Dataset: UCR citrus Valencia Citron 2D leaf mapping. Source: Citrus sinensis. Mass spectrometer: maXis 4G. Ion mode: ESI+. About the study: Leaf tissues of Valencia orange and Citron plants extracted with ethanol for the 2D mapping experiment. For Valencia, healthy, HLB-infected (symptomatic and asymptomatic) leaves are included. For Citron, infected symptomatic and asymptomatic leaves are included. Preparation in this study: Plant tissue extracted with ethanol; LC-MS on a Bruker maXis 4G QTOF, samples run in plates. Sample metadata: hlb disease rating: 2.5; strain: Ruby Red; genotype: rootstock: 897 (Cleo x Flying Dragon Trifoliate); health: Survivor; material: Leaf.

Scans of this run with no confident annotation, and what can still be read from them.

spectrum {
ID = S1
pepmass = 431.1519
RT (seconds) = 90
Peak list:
431.1526: 999 [precursor] | 429.2146: 278 | 429.1402: 95 | 387.1596: 102 [C14H23N6O7+ (loss of CO2)]
369.1427: 76 | 269.1067: 66 [C7H17N4O7+] | 235.1153: 63 | 178.0582: 95
177.0544: 344 [C10H9O3+] | 142.9946: 68 | 127.0374: 78 | 111.0768: 63
105.0332: 116 [C7H5O+] | 85.0264: 73
}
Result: Best ion formula, uncertain: C15H23N6O9+. This ion alone may not settle the call.

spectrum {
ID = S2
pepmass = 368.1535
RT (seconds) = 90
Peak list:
366.1507: 145 | 337.0941: 68 | 297.0245: 64 | 249.0600: 89 [C9H13O8+]
215.0219: 82 | 178.0567: 107 | 177.0533: 999 [C10H9O3+] | 169.1204: 134
145.0291: 432 [C9H5O2+] | 130.0849: 64 | 105.0346: 108 [C7H5O+] | 105.0161: 180
99.0435: 62 [C5H7O2+] | 87.0051: 105
}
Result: Likely formula C14H22O10 ([M+NH4]+, ion C14H26NO10+). This scan alone may not settle the call.

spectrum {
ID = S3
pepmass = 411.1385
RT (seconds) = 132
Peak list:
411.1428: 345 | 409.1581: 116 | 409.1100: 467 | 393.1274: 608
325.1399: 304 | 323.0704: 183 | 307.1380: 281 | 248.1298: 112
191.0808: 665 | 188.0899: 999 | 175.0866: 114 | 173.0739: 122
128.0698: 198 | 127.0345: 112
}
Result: Precursor loses H2O to 393.1274, C3H2O3 to 325.1399.

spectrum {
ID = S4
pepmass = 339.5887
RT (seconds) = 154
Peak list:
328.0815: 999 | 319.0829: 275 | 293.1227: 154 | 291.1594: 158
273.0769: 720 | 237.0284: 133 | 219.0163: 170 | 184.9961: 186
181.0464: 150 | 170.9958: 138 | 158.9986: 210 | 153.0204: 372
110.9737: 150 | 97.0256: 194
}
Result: No annotation.

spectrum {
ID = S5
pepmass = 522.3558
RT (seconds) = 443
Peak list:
522.3511: 662 [precursor] | 426.5097: 62 | 405.1572: 71 | 389.9188: 84
311.0665: 54 | 310.0527: 56 | 289.9650: 54 | 281.1626: 54
265.0341: 71 | 248.0146: 77 | 203.1833: 54 | 184.0732: 999 [C5H15NO4P+]
184.0324: 101 | 136.9352: 62
}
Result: Best ion formula, uncertain: C26H53NO7P+. Class: Glycerophospholipids.

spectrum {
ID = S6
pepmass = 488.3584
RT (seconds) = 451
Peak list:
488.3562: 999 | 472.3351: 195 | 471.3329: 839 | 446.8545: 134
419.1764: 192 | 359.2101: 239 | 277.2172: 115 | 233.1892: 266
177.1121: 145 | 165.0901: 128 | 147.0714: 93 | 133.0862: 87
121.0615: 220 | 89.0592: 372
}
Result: Precursor loses NH3 to 471.3329. By mass alone: 89.0592 C4H9O2+. Often a marker: 89.0592 (polyethylene glycol unit); isomers are possible.

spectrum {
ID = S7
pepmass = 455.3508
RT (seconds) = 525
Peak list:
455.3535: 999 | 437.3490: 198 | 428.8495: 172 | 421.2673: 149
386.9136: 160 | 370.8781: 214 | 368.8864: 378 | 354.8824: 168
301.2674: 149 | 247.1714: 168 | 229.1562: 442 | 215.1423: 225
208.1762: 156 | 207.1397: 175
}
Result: Best ion formula, uncertain: C30H47O3+. Much of the strong signal is not assigned to this ion.

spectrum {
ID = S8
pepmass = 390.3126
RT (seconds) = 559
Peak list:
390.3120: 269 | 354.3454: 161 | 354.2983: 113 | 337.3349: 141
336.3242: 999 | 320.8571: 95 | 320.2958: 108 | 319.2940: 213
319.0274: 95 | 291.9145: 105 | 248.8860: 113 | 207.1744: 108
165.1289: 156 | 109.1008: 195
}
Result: No annotation.
